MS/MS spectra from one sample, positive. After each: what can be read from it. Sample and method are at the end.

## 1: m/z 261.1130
261.1151 26 precursor, 200.0831 30 C13H12O2+•, 149.0598 100 C9H9O2+, 145.0659 52 C10H9O+, 132.0561 49 C9H8O+•, 131.0489 29 C9H7O+, 121.0639 26 C8H9O+, 105.0701 46 C8H9+, 104.0624 78 C8H8+•, 103.0545 48 C8H7+
Best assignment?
The ion is C15H17O4+. A better scan would help confirm this. RT = 319 s

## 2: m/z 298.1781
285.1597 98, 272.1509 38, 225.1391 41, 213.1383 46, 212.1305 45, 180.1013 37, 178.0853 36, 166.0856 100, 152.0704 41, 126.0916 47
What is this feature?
No confident formula. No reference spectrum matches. RT = 322 s

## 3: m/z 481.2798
375.2530 57 C23H35O4+, 369.2062 43 C23H29O4+, 327.1946 48, 315.2308 100 C21H31O2+, 309.1842 49, 243.1364 43 C16H19O2+, 227.1416 42 C16H19O+, 187.1479 64 C14H19+, 173.1308 45, 161.1324 44 C12H17+
Identity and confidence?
Best ion formula, uncertain: C26H41O8+. RT = 325 s

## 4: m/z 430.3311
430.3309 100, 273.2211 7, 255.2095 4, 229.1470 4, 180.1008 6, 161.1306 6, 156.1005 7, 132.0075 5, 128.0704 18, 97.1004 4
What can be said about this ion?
Best ion formula, uncertain: C27H44NO3+. RT = 325 s

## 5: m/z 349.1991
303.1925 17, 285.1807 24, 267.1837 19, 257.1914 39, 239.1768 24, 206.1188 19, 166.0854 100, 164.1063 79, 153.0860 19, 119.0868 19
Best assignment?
The ion is C20H29O5+. A better scan would help confirm this. Some main peaks are unassigned, so the spectrum may be mixed. RT = 330 s

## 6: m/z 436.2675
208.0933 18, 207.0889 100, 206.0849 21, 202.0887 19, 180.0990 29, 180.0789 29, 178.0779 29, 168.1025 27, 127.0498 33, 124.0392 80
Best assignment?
Low-mass fragments fit 127.0498 C5H7N2O2+. No confident formula. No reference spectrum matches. RT = 331 s

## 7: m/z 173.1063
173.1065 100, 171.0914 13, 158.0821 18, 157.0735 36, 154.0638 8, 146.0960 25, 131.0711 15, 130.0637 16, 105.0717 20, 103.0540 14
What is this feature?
Best ion formula, uncertain: C11H13N2+. A better scan would help confirm this. RT = 340 s

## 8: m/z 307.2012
248.1827 4, 247.1796 18 C15H23N2O+ (C2H4O2 lost), 183.1204 11, 182.1173 100 C10H16NO2+, 164.1067 15 C10H14NO+, 136.1114 5 C9H14N+, 126.0907 5 C7H12NO+, 123.0996 7, 122.0967 65 C8H12N+, 108.0807 4 C7H10N+
Annotation?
Best ion formula, uncertain: C17H27N2O3+. RT = 344 s

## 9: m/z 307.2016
247.1794 17 C15H23N2O+ (C2H4O2 lost), 183.1199 11, 182.1169 100 C10H16NO2+, 164.1062 19 C10H14NO+, 136.1115 5 C9H14N+, 126.0910 7 C7H12NO+, 123.0999 9, 122.0965 90 C8H12N+, 108.0804 4, 105.0700 3
Which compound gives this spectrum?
Best ion formula, uncertain: C17H27N2O3+. RT = 345 s

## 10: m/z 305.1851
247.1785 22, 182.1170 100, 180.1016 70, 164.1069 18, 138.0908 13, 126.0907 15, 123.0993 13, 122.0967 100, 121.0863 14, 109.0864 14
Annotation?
Low-mass fragments fit 122.0967 C8H12N+, 121.0863 C5H13O3+. Formula candidates: C17H25N2O3+ (score 0.19, explains 66%). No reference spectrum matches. RT = 350 s

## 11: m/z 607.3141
486.2542 9, 358.1880 11, 319.1660 12 C17H23N2O4+, 303.1716 47 C17H23N2O3+, 301.1512 12 C12H21N4O5+, 299.1401 10 C17H19N2O3+, 287.1373 12 C16H19N2O3+, 181.1059 15, 180.1017 100 C10H14NO2+, 168.1019 17 C9H14NO2+
Which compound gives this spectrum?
Best ion formula, uncertain: C33H43N4O7+. Likely class: Tetrapyrroles and derivatives. RT = 351 s

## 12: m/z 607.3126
482.2276 10 C26H32N3O6+, 315.1349 4, 304.1739 10, 303.1701 40 C17H23N2O3+, 287.1364 6, 182.0813 15 C9H12NO3+, 181.1035 13, 180.1018 100 C10H14NO2+, 164.0699 8 C9H10NO2+, 124.0764 7 C7H10NO+
Annotation?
Ion C33H43N4O7+, likely [M+H]+ of C33H42N4O7; structure open. Likely class: Tetrapyrroles and derivatives. RT = 356 s

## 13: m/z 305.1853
182.1156 28, 181.1041 23, 180.1015 100 C10H14NO2+, 165.0798 23, 164.1063 17 C10H14NO+, 164.0694 52 C9H10NO2+, 153.0681 20, 138.0939 22, 136.0746 58 C8H10NO+, 134.0950 19
Which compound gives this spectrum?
Best ion formula, uncertain: C17H25N2O3+. Possibly formed in the source. RT = 357 s

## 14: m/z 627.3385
377.1639 60 C14H25N4O8+, 327.1313 71, 293.1837 57, 291.1707 94 C16H23N2O3+, 275.1751 48 C16H23N2O2+, 180.1009 100 C10H14NO2+, 168.1014 90 C9H14NO2+, 166.0844 46, 155.0681 46 C6H9N3O2+•, 150.0898 62 C7H10N4+•
Identity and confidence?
Ion C33H47N4O8+, likely [M+H]+ of C33H46N4O8; structure open. Likely class: Tetrapyrroles and derivatives. A better scan would help confirm this. RT = 357 s

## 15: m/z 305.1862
190.0638 16, 181.1017 13 C14H13+, 180.1015 100 C10H14NO2+, 164.0656 23, 138.0895 21, 136.0752 19 C8H10NO+, 134.0962 13 C9H12N+, 124.0741 16, 120.0823 15, 108.0812 13 C7H10N+
What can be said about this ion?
Best ion formula, uncertain: C17H25N2O3+. Possibly formed in the source. RT = 358 s

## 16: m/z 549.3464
549.3452 36 precursor, 427.2748 2, 426.2723 10 C25H36N3O3+, 425.2662 20 C27H37O4+, 424.2590 16 C25H34N3O3+, 302.1908 3, 301.1872 29, 300.1845 100 C18H24N2O2+•, 299.1760 63 C18H23N2O2+, 227.1540 2
Annotation?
Best ion formula, uncertain: C32H45N4O4+. A better scan would help confirm this. RT = 361 s

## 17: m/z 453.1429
236.0973 9, 235.0959 34, 208.0936 11, 207.0909 100, 206.0831 19, 190.0644 32 C14H8N+, 180.0800 33 C13H10N+, 178.0755 9, 156.0758 10 C6H10N3O2+, 110.0709 14 C5H8N3+
What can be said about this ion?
Ion C22H22ClN6O3+, likely [M+H]+ of C22H21ClN6O3; structure open. RT = 368 s.
Candidates for C22H21ClN6O3 [M+H]+, with the chance of each: CC(O)CCc1nc(Cl)c(C(=O)O)n1Cc1ccc(-c2ccccc2-c2nn[nH]n2)cc1 (in silico): 9% | CCCC(O)c1nc(Cl)c(C(=O)O)n1Cc1ccc(-c2ccccc2-c2nn[nH]n2)cc1 (in silico): 3% | not listed: 88%

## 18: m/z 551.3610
551.3598 41 precursor, 428.2807 4, 427.2789 22, 426.2760 100, 302.1934 13, 301.1918 60 C18H25N2O2+, 300.1814 5, 166.0859 2, 126.0908 3, 122.0963 2
What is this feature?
Best ion formula, uncertain: C32H47N4O4+. RT = 369 s

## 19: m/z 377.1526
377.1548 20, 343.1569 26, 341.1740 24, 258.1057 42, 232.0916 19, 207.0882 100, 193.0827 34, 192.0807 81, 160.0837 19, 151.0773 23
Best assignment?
Neutral losses: HCl to 341.1740. No confident formula. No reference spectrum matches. RT = 379 s

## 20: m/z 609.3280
294.1881 13, 293.1858 92 C16H25N2O3+, 291.1687 17 C16H23N2O3+, 275.1746 50 C16H23N2O2+, 273.1565 15 C11H21N4O4+, 180.1012 23 C10H14NO2+, 168.1013 100 C9H14NO2+, 166.0858 60 C9H12NO2+, 150.0911 40 C9H12NO+, 148.0750 12 C9H10NO+
Which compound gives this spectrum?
Ion C33H45N4O7+, likely [M+H]+ of C33H44N4O7; structure open. Likely class: Tetrapyrroles and derivatives. RT = 385 s.
Candidates for C33H44N4O7 [M+H]+, with the chance of each: CCC1=C(C)C(Cc2[nH]c(Cc3[nH]c(CC4NC(=O)C(C)=C4CCO)c(C)c3CCC(=O)O)c(CCC(=O)O)c2C)NC1=O: 10% | not listed: 90%

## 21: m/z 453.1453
251.0933 35, 224.0897 15, 223.0874 100, 222.0786 8, 206.0609 12 C14H8NO+, 205.0757 15 C14H9N2+, 196.0760 27 C13H10NO+, 195.0887 12, 194.0728 27 C11H13ClN+, 168.0807 10 C12H10N+
Annotation?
[M+H]+ of C22H21ClN6O3; a weak lead is CCCCc1nc(Cl)c(C(=O)O)n1Cc1ccc(-c2ccc(O)cc2-c2nn[nH]n2)cc1 or something close to it. Likely class: Benzene and substituted derivatives. RT = 388 s.
Candidates for C22H21ClN6O3 [M+H]+, with the chance of each: CCCCc1nc(Cl)c(C(=O)O)n1Cc1ccc(-c2ccccc2-c2nn[nH]n2)c(O)c1 (in silico): 9% | CCCCc1nc(Cl)c(C(=O)O)n1Cc1ccc(-c2ccc(O)cc2-c2nn[nH]n2)cc1: 8% | CCCCc1nc(Cl)c(C(=O)O)n1Cc1ccc(-c2cc(O)ccc2-c2nn[nH]n2)cc1 (in silico): 4% | not listed: 79%

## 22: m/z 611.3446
301.1542 30 C17H21N2O3+, 294.1899 14, 293.1855 70 C16H25N2O3+, 276.1769 9, 275.1745 40 C16H23N2O2+, 180.1019 24 C10H14NO2+, 169.1051 9, 168.1013 100 C9H14NO2+, 166.0862 10 C9H12NO2+, 150.0905 41 C9H12NO+
What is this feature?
Best ion formula, uncertain: C33H47N4O7+. Likely class: Tetrapyrroles and derivatives. RT = 390 s

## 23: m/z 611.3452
305.1493 18 C16H21N2O4+, 294.1892 13, 293.1860 69 C16H25N2O3+, 287.1389 16 C16H19N2O3+, 275.1754 44 C16H23N2O2+, 180.1017 45 C10H14NO2+, 169.1043 10, 168.1016 100 C9H14NO2+, 150.0911 41 C9H12NO+, 108.0802 10 C7H10N+
Which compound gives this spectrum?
Best ion formula, uncertain: C33H47N4O7+. Likely class: Tetrapyrroles and derivatives. RT = 391 s

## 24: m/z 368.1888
322.1792 58, 308.1654 100, 262.1615 41 C16H24NS+, 192.0469 45 C10H10NOS+, 161.1331 43 C12H17+, 132.0116 70 C4H6NO2S+, 131.0167 32 C5H7O2S+, 121.1017 32 C9H13+, 119.0862 42 C9H11+, 105.0703 45 C8H9+
Identity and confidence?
Best ion formula, uncertain: C19H30NO4S+. RT = 396 s

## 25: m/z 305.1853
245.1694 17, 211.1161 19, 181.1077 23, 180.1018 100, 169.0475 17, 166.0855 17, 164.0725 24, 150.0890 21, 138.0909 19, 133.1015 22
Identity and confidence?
Low-mass fragments fit 133.1015 C10H13+. No confident formula. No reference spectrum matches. RT = 397 s

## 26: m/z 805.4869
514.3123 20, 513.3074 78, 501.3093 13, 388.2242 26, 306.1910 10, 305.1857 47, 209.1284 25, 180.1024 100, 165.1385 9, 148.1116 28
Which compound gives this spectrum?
Low-mass fragments fit 165.1385 C10H17N2+, 148.1116 C10H14N+. No confident formula. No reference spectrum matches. RT = 398 s

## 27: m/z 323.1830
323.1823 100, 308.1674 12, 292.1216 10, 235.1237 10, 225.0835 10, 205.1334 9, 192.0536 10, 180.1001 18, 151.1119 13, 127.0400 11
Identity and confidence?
The ion is C16H28NaO5+. Another ion of the same compound would help confirm this. RT = 399 s

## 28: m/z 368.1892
368.1891 34 precursor, 322.1815 39 C18H28NO2S+ (CH2O2 lost), 308.1676 45 C17H26NO2S+ (C2H4O2 lost), 262.1611 15 C16H24NS+, 204.1752 13 C14H22N+, 187.1463 13, 146.0257 14, 133.0138 13, 132.0114 100 C4H6NO2S+, 117.0711 17
Which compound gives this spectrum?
Ion C19H30NO4S+, likely [M+H]+ of C19H29NO4S; structure open. RT = 402 s

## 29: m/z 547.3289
547.3318 62 precursor, 545.3350 22, 545.3243 43, 424.2526 25 C29H32N2O+•, 423.2449 20, 422.2416 100 C25H32N3O3+, 300.1859 18 C23H24+•, 299.1389 66 C17H19N2O3+, 180.1011 33 C10H14NO2+, 152.0724 21
Identity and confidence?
Ion C32H43N4O4+, likely [M+H]+ of C32H42N4O4; structure open. A better scan would help confirm this. RT = 406 s

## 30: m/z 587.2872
587.2874 76 precursor, 464.2209 9, 327.1634 8, 300.1407 14, 299.1390 100 C17H19N2O3+, 297.1183 7 C12H17N4O5+, 271.1425 11 C16H19N2O2+, 180.1008 10, 168.1008 7, 155.0753 10
What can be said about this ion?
Best ion formula, uncertain: C33H39N4O6+. RT = 407 s.
Candidates for C33H38N4O6 [M+H]+, with the chance of each: CC=C1C(=Cc2[nH]c(C=c3[nH]c(=CC4=NC(=O)C(CC)=C4C)c(C)c3CCC(=O)O)c(CCC(=O)O)c2C)N=C(O)C1C: 14% | CCC1=C(C)C(C=c2[nH]c(=Cc3[nH]c(C=C4NC(=O)C(C)=C4CC)c(C)c3CCC(=O)O)c(CCC(=O)O)c2C)=NC1=O: 11% | C=Cc1c(CC2=NC(=O)C(CCC(=O)O)=C2C)[nH]c(Cc2[nH]c(CC3=NC(=O)C(CCC(=O)O)=C3C)c(C)c2CC)c1C: 3% | not listed: 72%

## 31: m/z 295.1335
187.0740 7 C12H11O2+, 173.0595 21 C11H9O2+, 171.0804 12 C12H11O+, 149.0602 17 C9H9O2+, 147.0798 29 C10H11O+, 145.0645 9 C10H9O+, 121.0651 100 C8H9O+, 108.0535 7, 107.0495 98 C7H7O+, 103.0547 10 C8H7+
Annotation?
Ion C19H19O3+, likely [M+H]+ of C19H18O3; structure open. RT = 408 s

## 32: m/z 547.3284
547.3269 29 precursor, 424.2493 5, 423.2469 36, 422.2439 100 C25H32N3O3+, 404.2328 2, 362.2215 3, 271.1436 3, 257.1567 3, 256.1510 11, 255.1486 37 C16H19N2O+
Identity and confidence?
Ion C32H43N4O4+, likely [M+H]+ of C32H42N4O4; structure open. Likely class: Tetrapyrroles and derivatives. RT = 411 s

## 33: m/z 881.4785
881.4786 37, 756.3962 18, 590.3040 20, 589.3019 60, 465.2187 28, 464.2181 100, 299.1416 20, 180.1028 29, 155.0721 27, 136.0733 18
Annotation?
No confident formula. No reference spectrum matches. RT = 414 s

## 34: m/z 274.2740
274.2733 100 precursor, 257.2635 5, 256.2622 20 C16H34NO+ (H2O lost), 230.2475 8 C14H32NO+ (C2H4O lost), 229.9979 3, 221.1525 2, 147.1177 2, 106.0853 8 C4H12NO2+, 102.0911 2 C5H12NO+, 88.0765 2 C4H10NO+
What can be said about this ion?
The ion is C16H36NO2+. RT = 421 s.
Candidates, with the chance of each: Palmitic acid, CCCCCCCCCCCCCCCC(=O)O as [M+NH4]+: 26% | Lauryldiethanolamine, CCCCCCCCCCCCN(CCO)CCO as [M+H]+: 14% | not listed: 60%

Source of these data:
Source: Homo sapiens
Acquired on: maXis
Study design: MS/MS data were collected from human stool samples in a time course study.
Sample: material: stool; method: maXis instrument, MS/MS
Project: Human Stool Study from Human Stool
Accession: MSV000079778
